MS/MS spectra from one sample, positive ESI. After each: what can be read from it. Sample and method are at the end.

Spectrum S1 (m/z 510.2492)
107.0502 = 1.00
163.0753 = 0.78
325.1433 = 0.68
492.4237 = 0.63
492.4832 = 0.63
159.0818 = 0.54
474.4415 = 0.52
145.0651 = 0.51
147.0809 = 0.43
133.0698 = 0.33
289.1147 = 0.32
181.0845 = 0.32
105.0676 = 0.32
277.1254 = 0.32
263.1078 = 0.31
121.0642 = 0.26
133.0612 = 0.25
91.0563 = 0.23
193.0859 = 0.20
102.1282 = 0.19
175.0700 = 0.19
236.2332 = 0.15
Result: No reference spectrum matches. No confident formula. Fragments with one fitting formula: 107.0502 C7H7O+, 102.1282 C6H16N+. tR 10.1 min.

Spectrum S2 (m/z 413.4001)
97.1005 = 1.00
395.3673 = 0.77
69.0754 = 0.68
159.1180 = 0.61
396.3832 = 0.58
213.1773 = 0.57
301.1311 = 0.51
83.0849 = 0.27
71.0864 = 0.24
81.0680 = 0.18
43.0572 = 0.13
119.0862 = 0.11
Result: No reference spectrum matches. No confident formula. Fragments with one fitting formula: 159.1180 C12H15+, 119.0862 C9H11+, 97.1005 C7H13+, 83.0849 C6H11+, 71.0864 C5H11+. tR 10.1 min.

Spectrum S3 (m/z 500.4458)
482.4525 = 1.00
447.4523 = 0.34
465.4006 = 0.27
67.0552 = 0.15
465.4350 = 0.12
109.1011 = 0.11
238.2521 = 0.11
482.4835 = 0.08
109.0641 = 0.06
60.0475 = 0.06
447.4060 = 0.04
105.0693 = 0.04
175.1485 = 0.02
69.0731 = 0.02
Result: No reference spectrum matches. No confident formula. Fragments with one fitting formula: 109.1011 C8H13+, 67.0552 C5H7+. tR 10.1 min.

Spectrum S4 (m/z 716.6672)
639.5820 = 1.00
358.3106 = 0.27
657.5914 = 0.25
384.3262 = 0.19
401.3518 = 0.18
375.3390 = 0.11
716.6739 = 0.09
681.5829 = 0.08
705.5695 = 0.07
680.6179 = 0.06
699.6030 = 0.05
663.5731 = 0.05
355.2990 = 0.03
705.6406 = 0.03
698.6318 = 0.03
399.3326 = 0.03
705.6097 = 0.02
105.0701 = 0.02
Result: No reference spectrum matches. Tentative formulas, best first: C45H86N3O3+ (70% of fragment height); C43H91NO4P+ (69% of fragment height). The first would be C45H85N3O3 as [M+H]+. Assuming C45H86N3O3+: fragment formulas: 657.5914 C42H77N2O3+, 639.5820 C42H75N2O2+, 401.3518 C26H45N2O+, 384.3262 C26H42NO+, 375.3390 C24H43N2O+, 358.3106 C24H40NO+. Neutral losses: C3H9N to 657.5914. tR 10.1 min.

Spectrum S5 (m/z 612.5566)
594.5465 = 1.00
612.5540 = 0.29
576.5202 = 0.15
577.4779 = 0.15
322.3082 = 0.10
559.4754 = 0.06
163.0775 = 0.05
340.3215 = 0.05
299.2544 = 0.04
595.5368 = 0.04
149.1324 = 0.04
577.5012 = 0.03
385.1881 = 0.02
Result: Likely the lipid Cer 37:1;O4 (C37H73NO5, [M+H]+). (p = 0.75). tR 10.1 min.
Annotated peaks: 612.5540: C37H74NO5+ precursor | 594.5465: C37H72NO4+ | 340.3215: C21H42NO2+

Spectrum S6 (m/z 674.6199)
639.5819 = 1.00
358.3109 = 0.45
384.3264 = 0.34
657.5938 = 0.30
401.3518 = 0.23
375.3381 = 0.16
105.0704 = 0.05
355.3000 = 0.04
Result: Tentative composition C42H80N3O3+. This ion alone may not settle the call. (p = 0.80). tR 10.1 min.
Annotated peaks: 657.5938: C42H77N2O3+ | 639.5819: C42H75N2O2+ | 401.3518: C26H45N2O+ | 375.3381: C24H43N2O+ | 358.3109: C24H40NO+ | 105.0704: C8H9+

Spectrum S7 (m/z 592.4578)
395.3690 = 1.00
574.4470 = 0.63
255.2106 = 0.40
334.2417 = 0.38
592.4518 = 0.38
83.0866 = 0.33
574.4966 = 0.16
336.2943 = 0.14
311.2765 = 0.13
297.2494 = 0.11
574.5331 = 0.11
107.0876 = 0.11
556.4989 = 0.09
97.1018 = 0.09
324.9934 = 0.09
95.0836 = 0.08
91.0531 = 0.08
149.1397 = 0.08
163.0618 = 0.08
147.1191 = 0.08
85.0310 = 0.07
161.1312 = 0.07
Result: Tentative composition C35H62NO6+. Likely class: Steroids and steroid derivatives. (p = 0.88). tR 10.1 min.
Annotated peaks: 592.4518: C35H62NO6+ precursor | 574.4470: C35H60NO5+ | 395.3690: C29H47+ | 255.2106: C19H27+ | 97.1018: C7H13+ | 83.0866: C6H11+

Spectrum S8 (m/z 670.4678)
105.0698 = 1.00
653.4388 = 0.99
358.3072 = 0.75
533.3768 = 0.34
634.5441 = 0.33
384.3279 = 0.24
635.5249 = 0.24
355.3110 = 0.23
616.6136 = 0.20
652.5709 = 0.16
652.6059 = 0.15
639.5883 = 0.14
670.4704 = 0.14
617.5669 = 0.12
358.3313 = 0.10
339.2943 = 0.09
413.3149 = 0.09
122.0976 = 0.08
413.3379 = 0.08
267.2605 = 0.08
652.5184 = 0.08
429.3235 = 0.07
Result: Tentative composition C40H64NO7+. This scan alone may not settle the call. (p = 0.75). tR 10.1 min.
Annotated peaks: 670.4704: C40H64NO7+ precursor | 653.4388: C40H61O7+ | 429.3235: C24H45O6+ | 384.3279: C26H42NO+ | 358.3313: C21H44NO3+ | 105.0698: C8H9+

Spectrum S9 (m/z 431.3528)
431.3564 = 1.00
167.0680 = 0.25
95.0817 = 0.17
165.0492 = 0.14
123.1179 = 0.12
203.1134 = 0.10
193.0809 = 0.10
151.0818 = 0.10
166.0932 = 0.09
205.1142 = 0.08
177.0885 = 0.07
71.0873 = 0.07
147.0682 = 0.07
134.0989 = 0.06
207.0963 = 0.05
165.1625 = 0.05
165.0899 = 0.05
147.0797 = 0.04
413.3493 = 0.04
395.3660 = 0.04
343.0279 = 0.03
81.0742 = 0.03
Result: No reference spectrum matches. No confident formula. Fragments with one fitting formula: 123.1179 C9H15+. tR 10.1 min.

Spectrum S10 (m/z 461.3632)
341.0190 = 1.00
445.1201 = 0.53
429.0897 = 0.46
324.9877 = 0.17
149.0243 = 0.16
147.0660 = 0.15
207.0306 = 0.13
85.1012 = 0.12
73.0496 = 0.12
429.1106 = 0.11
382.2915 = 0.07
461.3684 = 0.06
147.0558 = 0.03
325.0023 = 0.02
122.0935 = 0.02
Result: Likely siloxane background ion. (p = 0.95). tR 10.1 min.

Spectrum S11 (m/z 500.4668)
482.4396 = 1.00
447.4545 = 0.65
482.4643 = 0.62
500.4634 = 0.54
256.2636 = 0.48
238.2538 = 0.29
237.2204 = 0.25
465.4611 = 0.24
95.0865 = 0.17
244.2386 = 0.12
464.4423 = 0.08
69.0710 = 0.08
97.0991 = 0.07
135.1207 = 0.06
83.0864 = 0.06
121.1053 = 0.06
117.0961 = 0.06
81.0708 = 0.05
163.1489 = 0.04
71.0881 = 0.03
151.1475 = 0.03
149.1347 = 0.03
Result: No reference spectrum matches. No confident formula. Fragments with one fitting formula: 95.0865 C7H11+, 83.0864 C6H11+, 81.0708 C6H9+, 69.0710 C5H9+. tR 10.1 min.

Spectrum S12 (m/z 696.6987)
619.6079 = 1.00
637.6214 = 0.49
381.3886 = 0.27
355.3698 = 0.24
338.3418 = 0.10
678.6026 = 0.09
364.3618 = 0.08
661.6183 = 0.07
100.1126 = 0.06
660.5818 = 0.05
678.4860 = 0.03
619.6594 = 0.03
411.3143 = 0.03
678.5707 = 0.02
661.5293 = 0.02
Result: Likely inorganic or metal-containing ion. (p = 0.80). tR 10.1 min.

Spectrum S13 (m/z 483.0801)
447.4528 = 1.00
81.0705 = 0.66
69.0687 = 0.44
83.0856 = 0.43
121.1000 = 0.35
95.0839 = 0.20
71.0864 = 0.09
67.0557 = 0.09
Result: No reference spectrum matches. No confident formula. Fragments with one fitting formula: 83.0856 C6H11+, 81.0705 C6H9+, 71.0864 C5H11+. tR 10.1 min.

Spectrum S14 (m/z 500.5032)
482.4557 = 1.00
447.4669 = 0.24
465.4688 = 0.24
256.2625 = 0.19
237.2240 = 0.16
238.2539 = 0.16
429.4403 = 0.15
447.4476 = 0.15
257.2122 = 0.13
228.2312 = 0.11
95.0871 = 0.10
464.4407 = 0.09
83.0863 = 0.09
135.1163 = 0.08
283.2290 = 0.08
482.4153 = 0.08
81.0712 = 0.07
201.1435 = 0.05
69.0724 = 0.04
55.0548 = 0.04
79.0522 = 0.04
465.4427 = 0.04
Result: Tentative composition C31H66NO3+. This ion alone may not settle the call. Much of the strong signal is not assigned to this ion. tR 10.1 min.

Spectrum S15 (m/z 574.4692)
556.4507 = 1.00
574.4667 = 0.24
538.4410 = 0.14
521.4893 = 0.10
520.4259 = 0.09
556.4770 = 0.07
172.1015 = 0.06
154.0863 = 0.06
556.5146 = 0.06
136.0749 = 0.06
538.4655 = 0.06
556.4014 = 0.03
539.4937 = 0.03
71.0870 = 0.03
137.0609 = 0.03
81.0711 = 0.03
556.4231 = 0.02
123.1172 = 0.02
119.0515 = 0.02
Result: Tentative composition C32H64NO7+. This scan alone may not settle the call. tR 10.1 min.

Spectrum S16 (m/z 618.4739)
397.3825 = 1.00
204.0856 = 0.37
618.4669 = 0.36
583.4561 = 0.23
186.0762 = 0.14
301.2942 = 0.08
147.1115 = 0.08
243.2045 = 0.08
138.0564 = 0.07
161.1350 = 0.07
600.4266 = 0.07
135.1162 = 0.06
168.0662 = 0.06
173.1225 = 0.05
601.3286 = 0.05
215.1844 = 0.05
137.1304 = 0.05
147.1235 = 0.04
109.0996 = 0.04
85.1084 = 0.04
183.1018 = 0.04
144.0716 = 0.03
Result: Tentative composition C37H64NO6+. This scan alone may not settle the call. (p = 0.79). tR 10.1 min.
Annotated peaks: 618.4669: C37H64NO6+ precursor | 397.3825: C29H49+ | 204.0856: C8H14NO5+ | 186.0762: C8H12NO4+ | 168.0662: C8H10NO3+ | 135.1162: C10H15+

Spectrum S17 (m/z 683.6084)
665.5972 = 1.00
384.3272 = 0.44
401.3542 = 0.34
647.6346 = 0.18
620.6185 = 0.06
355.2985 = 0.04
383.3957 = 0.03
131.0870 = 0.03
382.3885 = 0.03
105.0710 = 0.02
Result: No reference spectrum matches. No confident formula. Neutral losses: H2O to 665.5972, HCl to 647.6346. tR 10.1 min.

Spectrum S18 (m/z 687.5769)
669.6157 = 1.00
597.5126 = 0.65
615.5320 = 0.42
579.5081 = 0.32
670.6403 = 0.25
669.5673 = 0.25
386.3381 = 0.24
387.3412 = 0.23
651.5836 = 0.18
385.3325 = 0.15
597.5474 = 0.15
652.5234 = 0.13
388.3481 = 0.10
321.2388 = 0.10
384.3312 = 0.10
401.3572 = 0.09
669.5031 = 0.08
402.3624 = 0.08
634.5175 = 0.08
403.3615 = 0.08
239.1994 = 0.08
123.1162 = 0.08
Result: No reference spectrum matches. No confident formula. Neutral losses: H2O to 669.5673. tR 10.1 min.

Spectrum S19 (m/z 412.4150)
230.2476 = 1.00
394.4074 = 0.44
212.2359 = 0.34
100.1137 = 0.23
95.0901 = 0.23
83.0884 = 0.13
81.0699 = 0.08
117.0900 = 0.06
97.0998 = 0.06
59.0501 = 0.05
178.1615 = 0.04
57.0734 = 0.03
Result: Tentative composition C26H54NO2+. The call may need more than this one scan. (p = 0.72). tR 10.1 min.
Annotated peaks: 394.4074: C26H52NO+ | 230.2476: C14H32NO+ | 81.0699: C6H9+ | 59.0501: C3H7O+
Ranked candidates for C26H53NO2 [M+H]+: 0.11 N-dodecyl-N-(2-hydroxyethyl)dodecanamide, CCCCCCCCCCCCN(CCO)C(=O)CCCCCCCCCCC | 0.03 CCCCCCCCCCCCNCCOC(=O)CCCCCCCCCCC (in silico) | 0.86 other

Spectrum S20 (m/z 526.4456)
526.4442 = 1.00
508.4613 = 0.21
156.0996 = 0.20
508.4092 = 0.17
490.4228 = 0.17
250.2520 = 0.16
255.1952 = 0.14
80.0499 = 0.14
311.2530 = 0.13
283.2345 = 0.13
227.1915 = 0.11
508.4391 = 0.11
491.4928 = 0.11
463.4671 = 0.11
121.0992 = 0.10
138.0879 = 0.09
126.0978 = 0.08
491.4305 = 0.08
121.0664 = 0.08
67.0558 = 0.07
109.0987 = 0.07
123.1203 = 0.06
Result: Tentative composition C31H60NO5+. tR 10.1 min.

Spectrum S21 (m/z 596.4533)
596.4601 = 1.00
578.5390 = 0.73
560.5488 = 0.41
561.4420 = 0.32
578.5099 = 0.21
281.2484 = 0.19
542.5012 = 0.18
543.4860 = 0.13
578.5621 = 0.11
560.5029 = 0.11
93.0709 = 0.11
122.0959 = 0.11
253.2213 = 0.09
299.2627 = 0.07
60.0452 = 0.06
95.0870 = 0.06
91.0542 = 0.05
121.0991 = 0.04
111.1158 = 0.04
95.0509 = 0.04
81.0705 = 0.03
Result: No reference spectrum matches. No confident formula. Fragments with one fitting formula: 93.0709 C7H9+, 91.0542 C7H7+, 60.0452 C2H6NO+. tR 10.1 min.

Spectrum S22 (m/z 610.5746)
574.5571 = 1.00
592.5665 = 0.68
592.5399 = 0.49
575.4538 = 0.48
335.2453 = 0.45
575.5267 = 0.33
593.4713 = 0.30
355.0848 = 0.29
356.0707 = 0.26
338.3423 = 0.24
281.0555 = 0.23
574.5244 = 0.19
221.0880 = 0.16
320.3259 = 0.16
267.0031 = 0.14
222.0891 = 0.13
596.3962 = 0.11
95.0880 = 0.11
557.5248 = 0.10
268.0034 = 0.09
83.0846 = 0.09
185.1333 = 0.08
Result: Tentative composition C38H76NO4+. tR 10.1 min.

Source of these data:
Source given for the study: unidentified soil organisms
Mass spectrometer: TripleTOF 5600
Method: positive mode, TripleTOF 5600
Material: soil
Data set: Nitrogen deposition soil samples
Accession: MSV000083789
